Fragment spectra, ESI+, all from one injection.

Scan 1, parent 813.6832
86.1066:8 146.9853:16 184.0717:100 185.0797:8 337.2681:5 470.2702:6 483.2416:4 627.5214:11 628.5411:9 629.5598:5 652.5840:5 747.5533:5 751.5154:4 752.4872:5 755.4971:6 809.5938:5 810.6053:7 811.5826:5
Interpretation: C47H94N2O6P+; most likely C47H93N2O6P as [M+H]+. No structure assigned. Confidence 0.88. RT = 680 s.
Annotated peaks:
629.5598 C38H78O4P+
628.5411 C37H75NO4P+
627.5214 C36H72N2O4P+
184.0717 C5H15NO4P+

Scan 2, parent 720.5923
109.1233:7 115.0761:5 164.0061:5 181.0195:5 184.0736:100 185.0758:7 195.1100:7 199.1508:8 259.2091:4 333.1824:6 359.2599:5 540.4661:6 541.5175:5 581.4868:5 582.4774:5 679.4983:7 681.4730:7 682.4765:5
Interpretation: Probably PC O-32:0, C40H82NO7P, as [M+H]+. This scan alone may not settle the call. Confidence 0.79. RT = 684 s.
Annotated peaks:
581.4868 C32H70O6P+
541.5175 C34H69O4+
184.0736 C5H15NO4P+
115.0761 C6H11O2+

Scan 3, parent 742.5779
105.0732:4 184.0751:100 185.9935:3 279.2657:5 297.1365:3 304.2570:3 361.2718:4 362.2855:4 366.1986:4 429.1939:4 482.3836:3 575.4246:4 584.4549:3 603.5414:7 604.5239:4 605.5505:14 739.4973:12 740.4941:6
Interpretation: Best ion formula, uncertain: C42H81NO7P+. This scan alone may not settle the call. Confidence 0.70. RT = 690 s.
Annotated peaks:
605.5505 C39H73O4+
279.2657 C19H35O+
184.0751 C12H10NO+

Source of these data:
Organism or sample type: Homo sapiens
Instrument: maXis
Study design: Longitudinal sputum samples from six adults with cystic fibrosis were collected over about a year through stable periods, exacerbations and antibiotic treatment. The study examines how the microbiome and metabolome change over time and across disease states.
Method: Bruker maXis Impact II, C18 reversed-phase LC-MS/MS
Clinical group: cystic fibrosis
Extract: ethyl acetate and methanol
Material: sputum
Project: Longitudinal CF Sputum Samples
MassIVE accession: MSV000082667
